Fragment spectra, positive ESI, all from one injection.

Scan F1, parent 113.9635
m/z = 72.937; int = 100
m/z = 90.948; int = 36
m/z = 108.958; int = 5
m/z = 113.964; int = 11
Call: Probably not a sample metabolite as such: iron adduct ion, FeC2H4NO+. RT 18.3 min.

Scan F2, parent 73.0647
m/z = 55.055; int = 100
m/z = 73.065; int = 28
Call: C4H9O+; most likely C4H8O as [M+H]+. No structure assigned. RT 18.3 min.
Peak assignments: 55.055 = C4H7+ (loss of H2O); 73.065 = precursor
Possible structures for C4H8O [M+H]+ (probability): Butanal, CCCC=O 0.18; 2-methylpropanal, CC(C)C=O 0.09; Butanone, CCC(C)=O 0.07; Cyclobutanol, OC1CCC1 0.05; Tetrahydrofuran, C1CCOC1 0.03; something else 0.58

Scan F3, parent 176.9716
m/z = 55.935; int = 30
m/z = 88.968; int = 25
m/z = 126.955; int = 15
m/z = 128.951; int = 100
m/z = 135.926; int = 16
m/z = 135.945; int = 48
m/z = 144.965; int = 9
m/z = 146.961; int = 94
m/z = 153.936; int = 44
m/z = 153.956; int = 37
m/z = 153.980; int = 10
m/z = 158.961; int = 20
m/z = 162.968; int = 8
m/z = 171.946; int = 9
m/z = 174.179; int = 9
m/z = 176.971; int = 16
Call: Likely inorganic or metal-containing ion. RT 18.4 min.

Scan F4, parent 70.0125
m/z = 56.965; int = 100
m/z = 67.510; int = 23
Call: Likely inorganic or metal-containing ion. A better scan would help confirm this. RT 18.4 min.

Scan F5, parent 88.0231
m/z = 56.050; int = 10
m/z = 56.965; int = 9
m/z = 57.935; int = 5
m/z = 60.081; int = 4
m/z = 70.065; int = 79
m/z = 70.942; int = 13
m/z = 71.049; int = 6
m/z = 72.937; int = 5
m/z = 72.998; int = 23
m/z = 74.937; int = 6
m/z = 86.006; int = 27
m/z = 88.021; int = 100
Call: Small ions: 56.050 C3H6N+. No formula scored well. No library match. RT 18.4 min.

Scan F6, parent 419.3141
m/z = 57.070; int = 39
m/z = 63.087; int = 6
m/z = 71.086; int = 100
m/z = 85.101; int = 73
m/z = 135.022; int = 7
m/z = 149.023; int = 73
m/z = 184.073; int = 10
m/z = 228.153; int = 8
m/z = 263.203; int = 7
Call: C26H43O4+; most likely C26H42O4 as [M+H]+. No structure assigned. RT 18.4 min.
Peak assignments: 57.070 = C4H9+; 71.086 = C5H11+; 85.101 = C6H13+; 149.023 = C8H5O3+
Possible structures for C26H42O4 [M+H]+ (probability): Diisononyl phthalate, CC(C)CCCCCCOC(=O)c1ccccc1C(=O)OCCCCCCC(C)C 0.30; Bis(3,5,5-trimethylhexyl) phthalate, CC(CCOC(=O)c1ccccc1C(=O)OCCC(C)CC(C)(C)C)CC(C)(C)C 0.05; bis(2,4-dimethylheptyl) benzene-1,2-dicarboxylate, CCCC(C)CC(C)COC(=O)c1ccccc1C(=O)OCC(C)CC(C)CCC 0.03; something else 0.62

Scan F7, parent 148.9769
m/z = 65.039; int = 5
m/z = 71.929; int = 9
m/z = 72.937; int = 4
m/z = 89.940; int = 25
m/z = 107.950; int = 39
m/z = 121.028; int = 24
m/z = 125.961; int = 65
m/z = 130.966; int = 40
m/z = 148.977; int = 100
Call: Likely inorganic or metal-containing ion. RT 18.4 min.

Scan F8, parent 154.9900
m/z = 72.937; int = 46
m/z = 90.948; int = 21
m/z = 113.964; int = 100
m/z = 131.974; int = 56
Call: Likely inorganic or metal-containing ion. RT 18.5 min.

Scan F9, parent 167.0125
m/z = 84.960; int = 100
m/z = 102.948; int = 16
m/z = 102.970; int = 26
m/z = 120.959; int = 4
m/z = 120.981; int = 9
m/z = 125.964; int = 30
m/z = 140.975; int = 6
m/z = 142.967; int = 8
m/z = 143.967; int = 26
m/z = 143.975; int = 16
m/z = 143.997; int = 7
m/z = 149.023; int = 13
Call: Likely inorganic or metal-containing ion. RT 18.5 min.

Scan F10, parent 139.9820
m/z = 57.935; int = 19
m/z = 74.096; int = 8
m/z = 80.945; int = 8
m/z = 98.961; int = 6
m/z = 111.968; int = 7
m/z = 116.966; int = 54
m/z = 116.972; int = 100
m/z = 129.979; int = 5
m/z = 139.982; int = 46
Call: Likely inorganic or metal-containing ion. RT 18.5 min.

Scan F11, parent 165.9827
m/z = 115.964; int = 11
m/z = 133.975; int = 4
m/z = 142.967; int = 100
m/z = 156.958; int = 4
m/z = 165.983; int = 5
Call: Likely inorganic or metal-containing ion. RT 18.5 min.

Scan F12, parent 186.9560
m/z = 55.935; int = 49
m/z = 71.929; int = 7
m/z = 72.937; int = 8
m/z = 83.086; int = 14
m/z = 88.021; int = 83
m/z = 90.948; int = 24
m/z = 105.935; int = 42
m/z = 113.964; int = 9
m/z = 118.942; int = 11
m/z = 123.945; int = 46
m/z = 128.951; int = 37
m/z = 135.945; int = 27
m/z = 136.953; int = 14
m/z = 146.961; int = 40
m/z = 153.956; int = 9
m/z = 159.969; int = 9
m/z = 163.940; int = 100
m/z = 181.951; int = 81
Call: Likely inorganic or metal-containing ion. RT 18.5 min.

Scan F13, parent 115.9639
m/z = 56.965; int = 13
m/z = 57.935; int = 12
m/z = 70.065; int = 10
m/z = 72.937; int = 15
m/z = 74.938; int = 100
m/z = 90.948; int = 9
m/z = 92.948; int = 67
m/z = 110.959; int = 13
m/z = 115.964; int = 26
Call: Likely inorganic or metal-containing ion. RT 18.5 min.

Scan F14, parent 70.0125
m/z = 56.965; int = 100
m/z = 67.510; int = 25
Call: Likely inorganic or metal-containing ion. A better scan would help confirm this. RT 18.5 min.

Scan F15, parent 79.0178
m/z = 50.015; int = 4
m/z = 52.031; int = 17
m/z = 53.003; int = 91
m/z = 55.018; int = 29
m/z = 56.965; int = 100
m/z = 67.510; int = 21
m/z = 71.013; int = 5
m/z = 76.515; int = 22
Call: Composition C5H3O+; not identified further. Possibly formed in the source. RT 18.5 min.

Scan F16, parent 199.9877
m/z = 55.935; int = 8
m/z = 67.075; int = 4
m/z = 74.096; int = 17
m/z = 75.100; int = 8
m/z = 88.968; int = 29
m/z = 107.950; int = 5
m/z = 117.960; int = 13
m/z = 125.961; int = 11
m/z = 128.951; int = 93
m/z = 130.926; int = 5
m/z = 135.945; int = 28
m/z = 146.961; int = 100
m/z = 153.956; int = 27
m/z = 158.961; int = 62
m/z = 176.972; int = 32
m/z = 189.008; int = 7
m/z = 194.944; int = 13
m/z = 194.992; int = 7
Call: Likely inorganic or metal-containing ion. RT 18.5 min.

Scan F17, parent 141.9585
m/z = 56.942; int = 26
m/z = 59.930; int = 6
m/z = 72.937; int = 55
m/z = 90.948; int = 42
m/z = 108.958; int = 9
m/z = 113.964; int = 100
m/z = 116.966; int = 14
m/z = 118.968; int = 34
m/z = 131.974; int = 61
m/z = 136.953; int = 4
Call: Likely inorganic or metal-containing ion. RT 18.6 min.

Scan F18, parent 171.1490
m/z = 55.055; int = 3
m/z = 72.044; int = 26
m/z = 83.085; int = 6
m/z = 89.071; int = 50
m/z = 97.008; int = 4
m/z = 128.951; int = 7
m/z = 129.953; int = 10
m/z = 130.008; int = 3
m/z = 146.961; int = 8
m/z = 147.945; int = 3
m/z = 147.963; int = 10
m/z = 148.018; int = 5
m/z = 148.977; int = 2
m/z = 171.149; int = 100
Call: C9H19N2O+; most likely C9H18N2O as [M+H]+. No structure assigned. A better scan would help confirm this. RT 18.6 min.
Peak assignments: 55.055 = C4H7+; 72.044 = C3H6NO+ (loss of C6H13N); 83.085 = C6H11+ (loss of C3H8N2O); 89.071 = C3H9N2O+ (loss of C6H10); 171.149 = precursor
Possible structures for C9H18N2O [M+H]+ (probability): 3-Cyclohexyl-1,1-dimethylurea, CN(C)C(=O)NC1CCCCC1 0.18; something else 0.82

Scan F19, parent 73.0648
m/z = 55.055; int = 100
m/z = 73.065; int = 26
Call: C4H9O+; most likely C4H8O as [M+H]+. No structure assigned. RT 18.6 min.
Peak assignments: 55.055 = C4H7+ (loss of H2O); 73.065 = precursor
Possible structures for C4H8O [M+H]+ (probability): Tetrahydrofuran, C1CCOC1 0.34; Butanone, CCC(C)=O 0.08; 2-methylpropanal, CC(C)C=O 0.06; Cyclobutanol, OC1CCC1 0.03; something else 0.49

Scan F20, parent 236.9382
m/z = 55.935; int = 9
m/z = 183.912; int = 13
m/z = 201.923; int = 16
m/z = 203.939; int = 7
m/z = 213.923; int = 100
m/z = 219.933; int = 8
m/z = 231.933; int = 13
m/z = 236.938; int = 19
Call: Likely inorganic or metal-containing ion. RT 18.6 min.

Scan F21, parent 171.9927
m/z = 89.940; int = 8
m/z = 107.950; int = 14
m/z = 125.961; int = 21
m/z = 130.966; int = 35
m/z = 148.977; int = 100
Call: Likely inorganic or metal-containing ion. RT 18.6 min.

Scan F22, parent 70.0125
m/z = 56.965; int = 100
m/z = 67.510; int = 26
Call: Likely inorganic or metal-containing ion. A better scan would help confirm this. RT 18.6 min.

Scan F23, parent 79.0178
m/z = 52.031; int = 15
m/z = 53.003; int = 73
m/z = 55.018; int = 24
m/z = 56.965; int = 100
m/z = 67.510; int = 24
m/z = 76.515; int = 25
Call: Composition C5H3O+; not identified further. Possibly formed in the source. RT 18.6 min.

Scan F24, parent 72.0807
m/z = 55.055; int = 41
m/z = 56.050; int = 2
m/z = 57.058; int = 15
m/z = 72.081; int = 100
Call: C4H10N+; most likely C4H9N as [M+H]+. No structure assigned. RT 18.6 min.
Peak assignments: 55.055 = C4H7+ (loss of NH3); 56.050 = C3H6N+ (loss of CH4); 72.081 = precursor

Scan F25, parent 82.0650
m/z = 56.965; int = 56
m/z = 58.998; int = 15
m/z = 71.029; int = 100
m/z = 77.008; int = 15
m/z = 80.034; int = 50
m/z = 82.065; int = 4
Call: Composition C5H8N+; not identified further. Another ion of the same compound would help confirm this. Much of the strong signal is not assigned to this ion. RT 18.6 min.

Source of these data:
Organism or sample type: Homo sapiens
Method: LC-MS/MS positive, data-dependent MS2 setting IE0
Material: plasma
Data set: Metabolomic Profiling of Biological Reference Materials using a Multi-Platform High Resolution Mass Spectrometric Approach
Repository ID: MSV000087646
